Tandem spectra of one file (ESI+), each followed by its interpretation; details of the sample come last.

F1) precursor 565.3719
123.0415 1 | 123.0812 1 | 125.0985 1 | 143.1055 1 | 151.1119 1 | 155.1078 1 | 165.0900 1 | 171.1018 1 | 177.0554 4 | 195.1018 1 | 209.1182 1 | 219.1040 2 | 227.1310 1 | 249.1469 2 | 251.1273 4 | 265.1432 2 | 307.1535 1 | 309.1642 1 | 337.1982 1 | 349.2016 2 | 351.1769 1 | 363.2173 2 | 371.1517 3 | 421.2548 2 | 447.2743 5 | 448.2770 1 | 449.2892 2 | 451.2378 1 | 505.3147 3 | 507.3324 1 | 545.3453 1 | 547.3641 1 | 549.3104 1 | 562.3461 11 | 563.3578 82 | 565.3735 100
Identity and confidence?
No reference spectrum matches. Ranked ion formulas (unconfirmed): C27H53N2O10+ 0.30. tR 347 s.

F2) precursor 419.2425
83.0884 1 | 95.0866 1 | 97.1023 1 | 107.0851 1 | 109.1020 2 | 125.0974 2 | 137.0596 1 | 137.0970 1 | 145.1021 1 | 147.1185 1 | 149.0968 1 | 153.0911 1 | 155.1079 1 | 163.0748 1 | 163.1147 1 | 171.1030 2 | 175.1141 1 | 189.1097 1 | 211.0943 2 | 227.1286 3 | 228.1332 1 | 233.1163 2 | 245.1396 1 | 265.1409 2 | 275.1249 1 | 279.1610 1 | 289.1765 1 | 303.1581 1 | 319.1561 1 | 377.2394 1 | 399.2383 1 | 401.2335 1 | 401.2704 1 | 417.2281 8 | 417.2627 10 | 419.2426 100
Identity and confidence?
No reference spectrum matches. Formula: undetermined. Small ions: 147.1185 C11H15+, 145.1021 C11H13+, 109.1020 C8H13+, 97.1023 C7H13+, 95.0866 C7H11+. tR 348 s.

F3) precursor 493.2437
97.1012 1 | 107.0857 2 | 109.1008 1 | 123.0443 2 | 125.0960 4 | 133.1021 2 | 135.0815 2 | 135.1170 1 | 145.1018 2 | 149.0971 2 (C10H13O+) | 153.0926 2 | 155.1077 1 | 161.0954 2 | 163.1127 3 (C11H15O+) | 167.0706 2 | 171.1012 3 | 183.1020 1 | 191.1072 1 | 209.1195 2 (C12H17O3+) | 211.0942 2 | 227.1317 2 | 245.1413 4 (C12H21O5+) | 249.1114 53 | 250.1157 7 | 267.1223 5 | 283.1581 2 | 305.1384 25 | 306.1409 4 | 307.1488 2 | 335.1889 1 | 475.2720 2 | 490.2534 2 | 490.2894 4 | 491.2649 16 | 491.2973 15 | 493.2434 100 (C24H38NaO9+ (precursor))
Annotation?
Best ion formula, uncertain: C24H38NaO9+. Another ion of the same compound would help confirm this. (p = 0.65). tR 348 s.

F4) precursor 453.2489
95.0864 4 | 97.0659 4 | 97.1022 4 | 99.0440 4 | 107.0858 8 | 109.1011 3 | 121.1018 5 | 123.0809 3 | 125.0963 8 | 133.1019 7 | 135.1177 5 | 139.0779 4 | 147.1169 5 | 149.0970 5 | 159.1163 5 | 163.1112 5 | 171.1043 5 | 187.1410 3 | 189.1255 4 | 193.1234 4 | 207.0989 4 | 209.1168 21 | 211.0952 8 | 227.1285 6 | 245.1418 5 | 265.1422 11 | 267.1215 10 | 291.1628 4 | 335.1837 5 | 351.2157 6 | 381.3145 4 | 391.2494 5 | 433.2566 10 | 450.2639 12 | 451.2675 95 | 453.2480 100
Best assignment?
Best ion formula, uncertain: C24H37O8+. Another ion of the same compound would help confirm this. tR 350 s.

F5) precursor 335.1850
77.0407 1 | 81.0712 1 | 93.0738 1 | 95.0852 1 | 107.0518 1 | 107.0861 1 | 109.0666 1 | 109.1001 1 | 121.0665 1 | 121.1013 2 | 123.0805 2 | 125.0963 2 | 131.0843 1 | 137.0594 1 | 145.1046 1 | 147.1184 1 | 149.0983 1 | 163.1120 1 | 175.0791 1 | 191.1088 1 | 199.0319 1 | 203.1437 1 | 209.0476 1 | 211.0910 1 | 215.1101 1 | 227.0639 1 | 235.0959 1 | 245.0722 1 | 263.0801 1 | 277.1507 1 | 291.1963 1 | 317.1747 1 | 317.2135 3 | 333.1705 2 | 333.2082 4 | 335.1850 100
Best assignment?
Best ion formula, uncertain: C19H27O5+. This spectrum alone may not be enough to confirm it. tR 350 s.

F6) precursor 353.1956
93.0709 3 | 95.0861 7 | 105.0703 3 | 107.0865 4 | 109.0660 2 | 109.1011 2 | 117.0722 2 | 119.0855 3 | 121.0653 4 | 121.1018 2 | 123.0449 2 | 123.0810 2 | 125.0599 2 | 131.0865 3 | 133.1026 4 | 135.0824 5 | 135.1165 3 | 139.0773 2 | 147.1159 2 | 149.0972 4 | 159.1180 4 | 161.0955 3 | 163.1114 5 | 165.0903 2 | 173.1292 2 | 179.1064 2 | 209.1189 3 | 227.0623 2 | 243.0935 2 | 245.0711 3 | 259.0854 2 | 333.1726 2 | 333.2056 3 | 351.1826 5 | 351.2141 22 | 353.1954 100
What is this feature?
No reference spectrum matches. Formula: undetermined. Small ions: 159.1180 C12H15+, 133.1026 C10H13+, 131.0865 C10H11+, 121.1018 C9H13+, 107.0865 C8H11+, 105.0703 C8H9+, 95.0861 C7H11+, 93.0709 C7H9+. tR 350 s.

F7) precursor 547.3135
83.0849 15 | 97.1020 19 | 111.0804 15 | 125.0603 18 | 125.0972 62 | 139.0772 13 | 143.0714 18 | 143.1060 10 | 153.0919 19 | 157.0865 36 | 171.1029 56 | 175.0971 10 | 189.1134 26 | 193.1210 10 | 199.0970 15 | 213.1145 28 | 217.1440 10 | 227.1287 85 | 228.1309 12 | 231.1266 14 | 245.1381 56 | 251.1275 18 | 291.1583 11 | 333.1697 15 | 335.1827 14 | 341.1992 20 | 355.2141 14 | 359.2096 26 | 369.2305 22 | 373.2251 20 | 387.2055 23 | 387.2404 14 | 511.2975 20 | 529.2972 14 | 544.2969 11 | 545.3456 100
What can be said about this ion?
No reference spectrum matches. Formula: undetermined. Small ions: 97.1020 C7H13+, 83.0849 C6H11+. tR 355 s.

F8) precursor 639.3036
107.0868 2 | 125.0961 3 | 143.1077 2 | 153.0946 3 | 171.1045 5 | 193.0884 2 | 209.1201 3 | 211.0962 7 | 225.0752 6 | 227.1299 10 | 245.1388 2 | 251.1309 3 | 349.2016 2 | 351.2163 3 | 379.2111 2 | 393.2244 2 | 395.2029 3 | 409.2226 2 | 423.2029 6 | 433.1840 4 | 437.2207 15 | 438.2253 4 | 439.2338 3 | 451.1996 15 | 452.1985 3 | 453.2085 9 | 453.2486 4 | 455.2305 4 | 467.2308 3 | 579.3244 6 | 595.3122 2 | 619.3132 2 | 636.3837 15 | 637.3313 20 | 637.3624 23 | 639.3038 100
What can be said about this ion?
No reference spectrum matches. Formula: undetermined. Precursor loses CO2 to 595.3122. Small ions: 107.0868 C8H11+. tR 357 s.

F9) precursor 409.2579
93.0719 4 | 105.0711 4 (C8H9+) | 107.0853 4 (C8H11+) | 109.0669 4 | 121.1022 8 (C9H13+) | 123.0439 6 (C7H7O2+) | 123.0818 6 (C8H11O+) | 125.0609 7 (C7H9O2+) | 125.0970 7 | 133.0999 6 | 135.0804 4 (C9H11O+) | 137.0971 6 (C9H13O+) | 139.0772 6 (C8H11O2+) | 141.0917 4 (C8H13O2+) | 145.1008 9 (C11H13+) | 149.0959 6 (C10H13O+) | 151.0751 4 (C9H11O2+) | 151.1137 8 (C10H15O+) | 159.1188 4 (C12H15+) | 161.0969 7 (C11H13O+) | 163.1136 5 (C11H15O+) | 165.0923 5 (C10H13O2+) | 165.1271 6 (C11H17O+) | 167.1081 5 (C10H15O2+) | 177.0940 5 | 207.1373 4 (C13H19O2+) | 209.0896 4 | 249.1487 13 (C15H21O3+) | 273.1603 4 | 293.1364 5 | 391.2049 5 | 391.2491 5 (C23H35O5+ loss of H2O) | 393.2266 4 (C22H33O6+ loss of CH4) | 406.2290 6 | 407.2422 63 | 409.2578 100 (C23H37O6+ (precursor))
Which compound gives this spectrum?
Best ion formula, uncertain: C23H37O6+. This spectrum alone may not be enough to confirm it. (p = 0.60). tR 357 s.

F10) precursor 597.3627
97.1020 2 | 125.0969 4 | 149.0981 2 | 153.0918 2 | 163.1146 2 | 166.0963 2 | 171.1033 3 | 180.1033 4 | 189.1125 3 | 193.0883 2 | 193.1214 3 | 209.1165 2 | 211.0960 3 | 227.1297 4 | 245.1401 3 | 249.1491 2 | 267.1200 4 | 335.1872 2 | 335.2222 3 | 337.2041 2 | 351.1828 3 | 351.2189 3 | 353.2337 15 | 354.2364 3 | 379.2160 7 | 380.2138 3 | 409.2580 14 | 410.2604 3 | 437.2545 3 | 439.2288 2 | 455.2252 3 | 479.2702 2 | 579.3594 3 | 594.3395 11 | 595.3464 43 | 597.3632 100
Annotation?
Best ion formula, uncertain: C33H49N4O6+. A better scan would help confirm this. tR 358 s.

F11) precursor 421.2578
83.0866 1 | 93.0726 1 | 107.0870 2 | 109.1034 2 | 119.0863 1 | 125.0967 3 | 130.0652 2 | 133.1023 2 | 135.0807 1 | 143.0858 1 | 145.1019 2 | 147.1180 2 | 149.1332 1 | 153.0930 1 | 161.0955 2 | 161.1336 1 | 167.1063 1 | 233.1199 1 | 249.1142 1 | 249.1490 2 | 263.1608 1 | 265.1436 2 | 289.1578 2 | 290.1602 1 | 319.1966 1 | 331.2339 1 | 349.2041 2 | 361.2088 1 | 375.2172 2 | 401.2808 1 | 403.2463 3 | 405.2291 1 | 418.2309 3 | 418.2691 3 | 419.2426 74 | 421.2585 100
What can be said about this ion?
Likely formula C22H38O6 ([M+Na]+, ion C22H38NaO6+). tR 359 s.

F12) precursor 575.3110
83.0863 6 (C6H11+) | 97.1020 9 (C7H13+) | 111.0811 8 (C7H11O+) | 125.0605 7 (C7H9O2+) | 125.0967 33 | 135.0799 5 (C9H11O+) | 139.0769 8 (C8H11O2+) | 143.0715 7 (C7H11O3+) | 153.0918 11 (C9H13O2+) | 157.0874 21 (C8H13O3+) | 171.1027 35 (C9H15O3+) | 175.0979 6 (C8H15O4+) | 189.1134 21 (C9H17O4+) | 199.0980 10 (C10H15O4+) | 213.1136 41 (C11H17O4+) | 214.1167 5 | 227.1294 100 (C12H19O4+) | 228.1323 13 | 231.1256 5 (C11H19O5+) | 245.1403 19 (C12H21O5+) | 351.1825 7 (C19H27O6+) | 363.2162 5 (C21H31O5+) | 369.1926 14 (C19H29O7+) | 379.2120 5 (C21H31O6+) | 383.2096 15 (C20H31O7+) | 387.2039 26 (C19H31O8+) | 388.2064 7 | 397.2240 11 (C21H33O7+) | 401.2211 16 (C20H33O8+) | 415.2348 15 (C21H35O8+) | 435.2378 4 | 463.2684 5 (C26H39O7+) | 521.2832 5 | 539.2886 11 (C28H43O10+ loss of 2 H2O) | 557.3004 11 (C28H45O11+ loss of H2O) | 573.3108 15
Annotation?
Best ion formula, uncertain: C28H47O12+. tR 361 s.

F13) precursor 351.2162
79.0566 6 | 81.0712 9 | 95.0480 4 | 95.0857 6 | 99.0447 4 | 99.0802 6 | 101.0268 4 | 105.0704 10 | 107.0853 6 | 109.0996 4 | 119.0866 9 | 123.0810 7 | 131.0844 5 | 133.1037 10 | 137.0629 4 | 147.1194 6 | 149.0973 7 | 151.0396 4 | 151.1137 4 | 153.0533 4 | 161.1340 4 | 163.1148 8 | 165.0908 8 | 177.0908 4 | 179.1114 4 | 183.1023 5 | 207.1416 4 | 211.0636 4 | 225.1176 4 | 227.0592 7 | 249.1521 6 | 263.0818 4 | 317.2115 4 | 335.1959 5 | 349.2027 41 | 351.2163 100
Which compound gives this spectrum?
Best ion formula, uncertain: C20H31O5+. Another ion of the same compound would help confirm this. tR 362 s.

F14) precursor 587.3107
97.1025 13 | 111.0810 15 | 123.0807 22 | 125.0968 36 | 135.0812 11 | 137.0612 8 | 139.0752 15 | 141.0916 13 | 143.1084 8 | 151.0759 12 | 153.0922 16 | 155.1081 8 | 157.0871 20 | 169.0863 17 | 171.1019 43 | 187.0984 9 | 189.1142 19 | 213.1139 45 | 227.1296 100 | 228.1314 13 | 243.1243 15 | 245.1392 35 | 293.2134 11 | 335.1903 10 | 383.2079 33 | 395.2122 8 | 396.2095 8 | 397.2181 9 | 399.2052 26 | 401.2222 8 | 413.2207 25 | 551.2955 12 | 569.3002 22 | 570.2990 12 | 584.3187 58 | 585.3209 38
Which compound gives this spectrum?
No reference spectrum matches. Formula: undetermined. Precursor loses H2O to 569.3002. Small ions: 143.1084 C8H15O2+, 97.1025 C7H13+. tR 364 s.

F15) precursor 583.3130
97.1012 1 (C7H13+) | 111.0821 1 (C7H11O+) | 123.0419 1 (C5H8NaO2+) | 123.0805 1 (C8H11O+) | 125.0973 4 | 135.0807 1 (C9H11O+) | 153.0931 1 (C9H13O2+) | 157.0863 2 (C8H13O3+) | 169.0856 1 | 171.1038 2 (C9H15O3+) | 183.1011 1 | 189.1136 2 (C9H17O4+) | 197.0807 2 | 211.0958 4 | 213.1131 3 (C11H17O4+) | 227.1301 6 (C12H19O4+) | 228.1334 1 | 245.1399 2 (C12H21O5+) | 337.1653 1 | 373.2208 2 | 383.2071 1 | 387.2349 1 (C18H36NaO7+) | 395.2061 16 | 396.2093 3 | 397.2161 1 | 399.2021 2 | 409.2218 9 | 410.2244 2 | 413.2185 1 | 423.2036 6 (C20H32NaO8+) | 424.2055 2 | 437.2175 3 (C21H34NaO8+) | 569.2961 1 (C27H46NaO11+ loss of CH2) | 580.3576 5 | 581.3311 15 | 583.3123 100 (C28H48NaO11+ (precursor))
What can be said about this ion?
Best ion formula, uncertain: C28H48NaO11+. tR 365 s.

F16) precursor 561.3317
83.0860 18 (C6H11+) | 97.1017 24 (C7H13+) | 107.0861 9 (C8H11+) | 111.0815 21 (C7H11O+) | 125.0971 69 | 129.0921 11 (C7H13O2+) | 135.0814 8 (C9H11O+) | 139.0762 18 (C8H11O2+) | 143.1073 13 (C8H15O2+) | 153.0918 16 (C9H13O2+) | 157.0867 54 (C8H13O3+) | 171.1028 83 (C9H15O3+) | 175.0977 18 (C8H15O4+) | 189.1133 44 (C9H17O4+) | 213.1132 52 (C11H17O4+) | 227.1293 100 (C12H19O4+) | 228.1317 13 | 231.1252 23 (C11H19O5+) | 245.1394 42 (C12H21O5+) | 355.2136 44 (C19H31O6+) | 356.2193 8 | 369.2297 23 (C20H33O6+) | 373.2245 45 (C19H33O7+) | 374.2282 9 | 383.2083 14 (C20H31O7+) | 387.2397 30 (C20H35O7+) | 388.2438 7 | 397.2247 11 (C21H33O7+) | 401.2188 29 (C20H33O8+) | 402.2242 8 | 415.2345 14 (C21H35O8+) | 447.2750 8 (C26H39O6+) | 525.3089 26 (C28H45O9+ loss of 2 H2O) | 543.3199 29 (C28H47O10+ loss of H2O) | 544.3228 10 | 559.3262 60
What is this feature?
Best ion formula, uncertain: C28H49O11+. tR 366 s.

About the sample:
Sample origin: Homo sapiens
Acquired on: maXis
Study design: Untargeted metabolomics of human fecal and plasma samples, a subset of two larger datasets, matched between the two sample types.
Preparation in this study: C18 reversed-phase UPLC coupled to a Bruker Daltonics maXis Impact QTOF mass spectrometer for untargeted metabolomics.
Method: C18 RP-UPLC, Bruker maXis Impact
Title: ONR Fecal match - ONR Plasma match
Tags: human feces, human plasma
MassIVE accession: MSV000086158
